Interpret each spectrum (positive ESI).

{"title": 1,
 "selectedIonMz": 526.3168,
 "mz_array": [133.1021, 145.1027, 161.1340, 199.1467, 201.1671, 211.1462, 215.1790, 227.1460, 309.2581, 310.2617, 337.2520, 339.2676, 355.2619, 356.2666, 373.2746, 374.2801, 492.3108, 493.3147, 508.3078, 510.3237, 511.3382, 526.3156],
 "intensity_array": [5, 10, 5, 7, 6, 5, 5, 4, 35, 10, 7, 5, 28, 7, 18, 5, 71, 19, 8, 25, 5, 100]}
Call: Best ion formula, uncertain: C31H44NO6+. This scan alone may not settle the call. RT = 315 s

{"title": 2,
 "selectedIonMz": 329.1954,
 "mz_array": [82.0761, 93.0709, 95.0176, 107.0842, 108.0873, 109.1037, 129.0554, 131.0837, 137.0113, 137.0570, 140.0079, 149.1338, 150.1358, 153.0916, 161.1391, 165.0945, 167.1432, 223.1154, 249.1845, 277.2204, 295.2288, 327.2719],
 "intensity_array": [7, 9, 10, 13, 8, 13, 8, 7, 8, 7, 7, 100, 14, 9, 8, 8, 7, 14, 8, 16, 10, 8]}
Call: Best ion formula, uncertain: C17H29O6+. This scan alone may not settle the call. RT = 315 s

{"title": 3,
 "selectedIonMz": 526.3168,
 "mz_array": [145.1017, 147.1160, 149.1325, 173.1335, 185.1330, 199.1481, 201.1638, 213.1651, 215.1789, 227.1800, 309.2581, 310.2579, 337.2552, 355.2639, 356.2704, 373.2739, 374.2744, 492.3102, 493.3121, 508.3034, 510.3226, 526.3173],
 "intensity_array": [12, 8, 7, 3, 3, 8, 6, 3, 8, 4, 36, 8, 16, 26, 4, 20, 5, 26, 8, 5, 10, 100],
 "ion": ["C11H13+", "C11H15+", "C11H17+", "", "C14H17+", "C15H19+", "C15H21+", "", "C16H23+", "C17H23+", "C23H33+", "", "", "C24H35O2+", "C24H36O2+•", "C24H37O3+", "", "", "", "C31H42NO5+", "", "C31H44NO6+ (precursor)"]}
Call: Best ion formula, uncertain: C31H44NO6+. This scan alone may not settle the call. RT = 316 s

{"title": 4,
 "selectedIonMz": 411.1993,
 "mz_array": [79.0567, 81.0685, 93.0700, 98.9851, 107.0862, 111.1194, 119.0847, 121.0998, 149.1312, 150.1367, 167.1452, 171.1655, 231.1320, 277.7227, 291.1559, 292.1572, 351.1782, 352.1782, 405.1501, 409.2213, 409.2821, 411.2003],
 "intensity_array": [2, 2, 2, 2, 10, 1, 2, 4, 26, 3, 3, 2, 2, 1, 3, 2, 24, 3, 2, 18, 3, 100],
 "ion": ["", "", "C7H9+", "", "C8H11+", "", "C9H11+", "", "C11H17+", "", "", "", "", "", "C15H24NaO4+", "", "C17H28NaO6+", "", "", "", "", "C19H32NaO8+ (precursor)"]}
Call: The ion is C19H32NaO8+. This scan alone may not settle the call. RT = 316 s

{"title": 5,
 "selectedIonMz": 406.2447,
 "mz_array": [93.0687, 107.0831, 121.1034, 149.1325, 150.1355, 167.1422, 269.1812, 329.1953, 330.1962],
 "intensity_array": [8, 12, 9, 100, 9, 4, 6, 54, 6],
 "ion": ["C7H9+", "", "", "C11H17+", "", "C11H19O+", "", "C17H29O6+", ""]}
Call: Best ion formula, uncertain: C19H36NO8+. This scan alone may not settle the call. RT = 316 s.
Chance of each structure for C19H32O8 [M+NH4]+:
  icariside B5, CC1=CC(=O)CC(C)(C)C1(O)CCC(C)OC1OC(CO)C(O)C(O)C1O: 0.06
  Rehmaionoside C, CC(=O)C=CC1(O)C(C)(C)CCCC1(C)OC1OC(CO)C(O)C(O)C1O: 0.04
  not listed: 0.90

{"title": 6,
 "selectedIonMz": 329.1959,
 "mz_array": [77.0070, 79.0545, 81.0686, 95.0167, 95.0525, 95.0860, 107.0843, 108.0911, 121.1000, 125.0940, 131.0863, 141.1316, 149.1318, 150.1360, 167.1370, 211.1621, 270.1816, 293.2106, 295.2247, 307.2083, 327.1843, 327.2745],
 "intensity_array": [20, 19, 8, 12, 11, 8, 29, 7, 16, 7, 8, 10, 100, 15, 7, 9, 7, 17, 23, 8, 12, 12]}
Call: Best ion formula, uncertain: C17H29O6+. RT = 316 s

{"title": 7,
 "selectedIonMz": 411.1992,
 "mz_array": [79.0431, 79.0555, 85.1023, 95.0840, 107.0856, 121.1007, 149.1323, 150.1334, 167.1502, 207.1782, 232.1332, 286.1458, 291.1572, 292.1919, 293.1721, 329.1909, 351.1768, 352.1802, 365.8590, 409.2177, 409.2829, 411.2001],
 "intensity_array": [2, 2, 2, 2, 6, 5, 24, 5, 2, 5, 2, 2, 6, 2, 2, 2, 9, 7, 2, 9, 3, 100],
 "ion": ["", "", "", "", "C8H11+", "C9H13+", "C11H17+", "", "", "", "", "", "", "", "C15H26NaO4+", "C15H30NaO6+", "C17H28NaO6+", "", "", "", "", "C19H32NaO8+ (precursor)"]}
Call: Best ion formula, uncertain: C19H32NaO8+. This scan alone may not settle the call. RT = 317 s

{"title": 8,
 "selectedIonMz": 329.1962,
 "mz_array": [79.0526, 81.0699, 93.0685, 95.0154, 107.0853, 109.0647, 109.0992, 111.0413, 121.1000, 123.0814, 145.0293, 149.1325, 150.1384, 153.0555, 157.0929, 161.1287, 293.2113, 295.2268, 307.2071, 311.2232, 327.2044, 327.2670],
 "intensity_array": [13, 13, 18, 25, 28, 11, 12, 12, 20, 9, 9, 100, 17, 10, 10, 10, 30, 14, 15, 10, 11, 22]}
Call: Best ion formula, uncertain: C17H29O6+. RT = 317 s

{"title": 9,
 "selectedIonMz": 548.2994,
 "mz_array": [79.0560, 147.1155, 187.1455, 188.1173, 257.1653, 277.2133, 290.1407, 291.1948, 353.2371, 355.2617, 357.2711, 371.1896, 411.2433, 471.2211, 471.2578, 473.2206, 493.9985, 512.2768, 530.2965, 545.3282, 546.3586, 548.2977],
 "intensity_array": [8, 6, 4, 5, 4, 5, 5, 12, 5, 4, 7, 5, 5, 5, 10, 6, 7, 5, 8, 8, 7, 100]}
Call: Best ion formula, uncertain: C31H43NNaO6+. Another ion of the same compound would help confirm this. RT = 317 s

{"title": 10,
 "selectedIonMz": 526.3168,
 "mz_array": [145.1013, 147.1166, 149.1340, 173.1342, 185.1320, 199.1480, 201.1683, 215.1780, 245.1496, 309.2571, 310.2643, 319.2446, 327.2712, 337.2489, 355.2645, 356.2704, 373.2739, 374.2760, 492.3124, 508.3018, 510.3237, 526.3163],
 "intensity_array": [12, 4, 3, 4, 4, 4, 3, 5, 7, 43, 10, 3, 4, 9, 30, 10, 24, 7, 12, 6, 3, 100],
 "ion": ["C11H13+", "C11H15+", "", "", "C14H17+", "C15H19+", "", "C16H23+", "", "C23H33+", "C23H34+•", "", "", "", "C24H35O2+", "", "C24H37O3+", "", "", "C31H42NO5+", "", "C31H44NO6+ (precursor)"]}
Call: Best ion formula, uncertain: C31H44NO6+. This scan alone may not settle the call. RT = 317 s

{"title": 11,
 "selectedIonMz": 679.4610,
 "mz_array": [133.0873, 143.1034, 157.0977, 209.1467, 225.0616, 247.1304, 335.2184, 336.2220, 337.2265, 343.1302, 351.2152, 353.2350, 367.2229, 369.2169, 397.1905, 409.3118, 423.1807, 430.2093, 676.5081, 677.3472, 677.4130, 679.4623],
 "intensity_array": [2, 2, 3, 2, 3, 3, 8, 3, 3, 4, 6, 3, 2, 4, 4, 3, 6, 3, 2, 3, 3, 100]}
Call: Best ion formula, uncertain: C33H68NaO12+. Another ion of the same compound would help confirm this. RT = 317 s

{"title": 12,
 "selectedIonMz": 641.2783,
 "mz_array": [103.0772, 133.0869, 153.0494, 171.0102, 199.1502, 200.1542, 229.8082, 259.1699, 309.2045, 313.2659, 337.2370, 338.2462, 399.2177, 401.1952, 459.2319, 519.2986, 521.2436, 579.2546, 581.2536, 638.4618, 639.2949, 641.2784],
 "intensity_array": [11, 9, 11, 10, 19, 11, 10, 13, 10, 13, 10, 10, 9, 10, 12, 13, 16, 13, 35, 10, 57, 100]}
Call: Best ion formula, uncertain: C29H46NaO14+. This scan alone may not settle the call. RT = 318 s

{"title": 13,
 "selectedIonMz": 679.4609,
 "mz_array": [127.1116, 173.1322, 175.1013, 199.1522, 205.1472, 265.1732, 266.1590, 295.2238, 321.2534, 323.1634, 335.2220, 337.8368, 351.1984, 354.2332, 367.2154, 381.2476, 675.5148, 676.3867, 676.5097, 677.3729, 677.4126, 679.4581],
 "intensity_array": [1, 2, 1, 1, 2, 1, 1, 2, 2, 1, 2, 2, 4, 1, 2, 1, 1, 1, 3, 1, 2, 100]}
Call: Best ion formula, uncertain: C33H68NaO12+. Another ion of the same compound would help confirm this. RT = 318 s

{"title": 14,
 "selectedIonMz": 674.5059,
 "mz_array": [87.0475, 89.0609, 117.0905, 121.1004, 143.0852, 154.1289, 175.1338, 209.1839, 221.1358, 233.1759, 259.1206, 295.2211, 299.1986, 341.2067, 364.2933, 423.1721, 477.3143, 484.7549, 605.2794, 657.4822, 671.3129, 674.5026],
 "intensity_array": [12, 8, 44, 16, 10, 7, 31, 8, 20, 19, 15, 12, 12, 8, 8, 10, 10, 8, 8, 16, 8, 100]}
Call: Best ion formula, uncertain: C33H72NO12+. This scan alone may not settle the call. RT = 318 s

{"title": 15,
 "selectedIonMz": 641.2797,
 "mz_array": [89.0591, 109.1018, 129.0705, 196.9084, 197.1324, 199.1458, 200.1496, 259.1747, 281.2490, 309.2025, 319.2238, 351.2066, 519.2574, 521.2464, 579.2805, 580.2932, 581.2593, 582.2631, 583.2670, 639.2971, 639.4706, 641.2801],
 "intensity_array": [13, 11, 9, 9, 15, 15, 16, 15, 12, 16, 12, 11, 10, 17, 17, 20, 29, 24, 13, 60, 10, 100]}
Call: Best ion formula, uncertain: C29H46NaO14+. This scan alone may not settle the call. RT = 318 s

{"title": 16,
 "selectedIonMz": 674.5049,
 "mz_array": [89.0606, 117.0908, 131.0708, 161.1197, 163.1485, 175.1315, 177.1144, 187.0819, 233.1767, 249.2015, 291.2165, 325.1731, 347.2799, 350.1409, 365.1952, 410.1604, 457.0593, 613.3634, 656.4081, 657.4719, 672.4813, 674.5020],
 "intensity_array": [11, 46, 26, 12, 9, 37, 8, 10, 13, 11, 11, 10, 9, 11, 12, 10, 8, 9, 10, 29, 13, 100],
 "ion": ["", "C6H13O2+", "C6H11O3+", "C11H15N+•", "C12H19+", "C9H19O3+", "C11H15NO+•", "", "C15H23NO+•", "", "C15H31O5+", "", "C19H39O5+", "", "C20H29O6+", "", "", "", "", "", "", "C33H72NO12+ (precursor)"]}
Call: Best ion formula, uncertain: C33H72NO12+. This scan alone may not settle the call. RT = 319 s

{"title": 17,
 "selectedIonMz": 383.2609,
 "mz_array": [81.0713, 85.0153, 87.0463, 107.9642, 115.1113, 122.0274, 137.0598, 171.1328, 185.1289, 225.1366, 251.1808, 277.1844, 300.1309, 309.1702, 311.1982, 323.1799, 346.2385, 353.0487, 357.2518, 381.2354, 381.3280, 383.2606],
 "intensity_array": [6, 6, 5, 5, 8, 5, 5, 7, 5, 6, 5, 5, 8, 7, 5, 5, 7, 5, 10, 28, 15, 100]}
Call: Unknown. RT = 319 s

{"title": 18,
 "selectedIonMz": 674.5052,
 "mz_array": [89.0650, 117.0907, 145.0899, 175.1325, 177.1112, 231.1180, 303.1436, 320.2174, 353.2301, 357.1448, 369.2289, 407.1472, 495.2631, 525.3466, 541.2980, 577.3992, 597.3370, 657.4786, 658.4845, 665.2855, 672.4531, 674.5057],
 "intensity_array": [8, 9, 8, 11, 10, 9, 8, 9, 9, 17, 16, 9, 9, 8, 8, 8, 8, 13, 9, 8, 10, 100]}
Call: Best ion formula, uncertain: C33H72NO12+. This scan alone may not settle the call. RT = 320 s

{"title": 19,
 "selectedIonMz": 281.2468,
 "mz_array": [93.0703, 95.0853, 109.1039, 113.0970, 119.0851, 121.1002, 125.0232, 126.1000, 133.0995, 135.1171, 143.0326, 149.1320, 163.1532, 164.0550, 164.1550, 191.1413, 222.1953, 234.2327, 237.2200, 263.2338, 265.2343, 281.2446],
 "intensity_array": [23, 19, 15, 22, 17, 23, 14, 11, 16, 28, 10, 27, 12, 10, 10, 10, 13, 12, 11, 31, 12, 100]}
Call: Small ions: 149.1320 C11H17+, 135.1171 C10H15+, 121.1002 C9H13+, 95.0853 C7H11+, 93.0703 C7H9+. RT = 320 s

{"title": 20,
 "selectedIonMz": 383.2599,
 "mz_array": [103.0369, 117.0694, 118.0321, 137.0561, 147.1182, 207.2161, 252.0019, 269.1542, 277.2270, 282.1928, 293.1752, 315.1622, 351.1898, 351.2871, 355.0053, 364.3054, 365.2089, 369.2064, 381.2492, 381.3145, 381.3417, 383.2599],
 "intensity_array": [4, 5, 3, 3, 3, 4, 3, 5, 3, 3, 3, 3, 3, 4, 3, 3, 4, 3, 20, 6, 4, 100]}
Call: Small ions: 117.0694 C9H9+. RT = 321 s

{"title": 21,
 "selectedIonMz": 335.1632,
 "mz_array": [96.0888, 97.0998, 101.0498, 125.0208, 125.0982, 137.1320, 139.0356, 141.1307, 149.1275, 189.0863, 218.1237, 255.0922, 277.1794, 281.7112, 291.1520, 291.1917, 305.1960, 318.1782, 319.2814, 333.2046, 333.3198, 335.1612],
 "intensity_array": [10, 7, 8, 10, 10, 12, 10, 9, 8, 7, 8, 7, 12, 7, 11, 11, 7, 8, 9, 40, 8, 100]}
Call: Small ions: 149.1275 C6H17N2O2+, 137.1320 C10H17+. RT = 322 s

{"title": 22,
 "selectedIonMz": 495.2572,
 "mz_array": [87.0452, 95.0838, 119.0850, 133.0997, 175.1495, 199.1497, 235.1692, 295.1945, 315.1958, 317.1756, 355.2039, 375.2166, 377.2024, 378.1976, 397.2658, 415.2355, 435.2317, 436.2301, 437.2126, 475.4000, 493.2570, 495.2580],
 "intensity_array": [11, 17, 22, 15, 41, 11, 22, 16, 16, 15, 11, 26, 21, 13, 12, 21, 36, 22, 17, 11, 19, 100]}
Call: Best ion formula, uncertain: C24H40NaO9+. This scan alone may not settle the call. RT = 322 s

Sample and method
Species: Homo sapiens
Instrument: maXis impact HD
Material: stool (fecal swab)
Method: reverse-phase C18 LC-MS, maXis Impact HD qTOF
Extract: 90% ethanol-water
Dataset: American Gut Phase 1 - Metabolomics
